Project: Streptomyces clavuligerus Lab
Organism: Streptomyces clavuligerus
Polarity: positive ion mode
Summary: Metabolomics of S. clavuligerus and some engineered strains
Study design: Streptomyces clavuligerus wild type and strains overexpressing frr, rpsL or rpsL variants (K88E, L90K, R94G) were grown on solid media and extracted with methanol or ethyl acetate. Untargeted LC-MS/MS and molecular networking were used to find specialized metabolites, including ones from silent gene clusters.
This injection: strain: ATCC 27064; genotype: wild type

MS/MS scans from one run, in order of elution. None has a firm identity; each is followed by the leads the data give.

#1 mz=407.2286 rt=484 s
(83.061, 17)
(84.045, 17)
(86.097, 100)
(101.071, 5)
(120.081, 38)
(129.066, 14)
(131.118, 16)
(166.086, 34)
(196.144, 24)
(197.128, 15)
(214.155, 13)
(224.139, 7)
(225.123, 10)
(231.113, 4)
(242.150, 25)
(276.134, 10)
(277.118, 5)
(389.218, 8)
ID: Main product ions: 242.150 C11H20N3O3+, 166.086 C9H12NO2+, 120.081 C8H10N+, 86.097 C5H12N+. Tentatively Gln-Leu-Phe, CC(C)CC(NC(=O)C(N)CCC(N)=O)C(=O)NC(Cc1ccccc1)C(=O)O or a related isomer (C20H30N4O5, [M+H]+). Class: Polypeptides.
Possible structures for C20H30N4O5 [M+H]+ (probability): Gln-Leu-Phe, CC(C)CC(NC(=O)C(N)CCC(N)=O)C(=O)NC(Cc1ccccc1)C(=O)O 0.22 | Gln-Ile-Phe, CCC(C)C(NC(=O)C(N)CCC(N)=O)C(=O)NC(Cc1ccccc1)C(=O)O 0.07 | not listed 0.71

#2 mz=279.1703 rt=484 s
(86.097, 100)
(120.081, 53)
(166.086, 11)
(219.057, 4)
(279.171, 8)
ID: Fragment formulas: 166.086 C9H12NO2+, 120.081 C8H10N+, 86.097 C5H12N+. Tentatively H-Leu-Phe-OH, CC(C)CC(N)C(=O)NC(Cc1ccccc1)C(=O)O or a related isomer (C15H22N2O3, [M+H]+). Class: Carboxylic acids and derivatives.
Possible structures for C15H22N2O3 [M+H]+ (probability): H-Leu-Phe-OH, CC(C)CC(N)C(=O)NC(Cc1ccccc1)C(=O)O 0.53 | H-Ile-Phe, CCC(C)C(N)C(=O)NC(Cc1ccccc1)C(=O)O 0.06 | not listed 0.41

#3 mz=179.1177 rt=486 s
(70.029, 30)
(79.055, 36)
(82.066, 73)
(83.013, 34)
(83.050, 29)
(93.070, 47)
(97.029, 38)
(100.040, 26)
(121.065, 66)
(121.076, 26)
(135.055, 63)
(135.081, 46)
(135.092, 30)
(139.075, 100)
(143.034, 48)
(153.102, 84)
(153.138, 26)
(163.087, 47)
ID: Main product ions: 163.087 C9H11N2O+, 153.102 C8H13N2O+, 135.055 C7H7N2O+, 121.065 C8H9O+, 93.070 C7H9+, 82.066 C5H8N+. Ion formula probably C10H15N2O+.

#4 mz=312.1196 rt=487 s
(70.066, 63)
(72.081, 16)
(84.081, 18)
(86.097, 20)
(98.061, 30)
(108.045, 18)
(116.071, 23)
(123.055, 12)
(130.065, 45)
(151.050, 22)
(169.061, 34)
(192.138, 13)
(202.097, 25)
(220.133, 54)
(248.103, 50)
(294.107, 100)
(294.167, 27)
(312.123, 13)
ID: Losses from the precursor: CH2O2 + H2O to 248.103. Low-mass fragments fit 169.061 C7H9N2O3+, 130.065 C9H8N+, 98.061 C5H8NO+. Possible markers: 130.065 (indole methylene).

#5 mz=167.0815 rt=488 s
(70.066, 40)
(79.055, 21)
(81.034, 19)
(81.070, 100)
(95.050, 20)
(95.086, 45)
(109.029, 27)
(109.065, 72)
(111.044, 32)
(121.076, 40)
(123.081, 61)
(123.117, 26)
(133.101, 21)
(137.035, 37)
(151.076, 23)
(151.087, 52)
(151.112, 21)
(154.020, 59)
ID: Losses from the precursor: CH2O2 to 121.076. Peaks explained: 109.065 C7H9O+, 81.070 C6H9+. Ion formula probably C8H11N2O2+.

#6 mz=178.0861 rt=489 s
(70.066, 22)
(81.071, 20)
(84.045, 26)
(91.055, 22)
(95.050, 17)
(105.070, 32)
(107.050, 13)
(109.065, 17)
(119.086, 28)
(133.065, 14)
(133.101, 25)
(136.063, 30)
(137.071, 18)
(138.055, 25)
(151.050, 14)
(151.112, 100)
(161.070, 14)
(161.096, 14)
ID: Losses from the precursor: CH3NO to 133.065. Peaks explained: 119.086 C9H11+, 105.070 C8H9+. C10H12NO2+; most likely C10H11NO2 as [M+H]+. No structure assigned.

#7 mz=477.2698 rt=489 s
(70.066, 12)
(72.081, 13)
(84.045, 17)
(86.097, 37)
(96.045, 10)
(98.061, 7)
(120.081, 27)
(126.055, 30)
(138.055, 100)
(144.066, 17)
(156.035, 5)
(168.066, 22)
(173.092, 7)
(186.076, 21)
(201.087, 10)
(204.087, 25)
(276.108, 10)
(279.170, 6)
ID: Low-mass fragments fit 138.055 C7H8NO2+, 126.055 C6H8NO2+, 86.097 C5H12N+. Possible markers: 86.097 (leucine or isoleucine immonium).

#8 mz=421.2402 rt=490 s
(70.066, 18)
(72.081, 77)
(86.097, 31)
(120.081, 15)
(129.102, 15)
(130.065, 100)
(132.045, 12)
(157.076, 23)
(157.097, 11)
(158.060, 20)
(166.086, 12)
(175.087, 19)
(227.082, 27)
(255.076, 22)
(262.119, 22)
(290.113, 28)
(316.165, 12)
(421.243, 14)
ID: Low-mass fragments fit 157.076 C10H9N2+, 130.065 C9H8N+, 86.097 C5H12N+. Possible markers: 130.065 (indole methylene), 86.097 (leucine or isoleucine immonium).
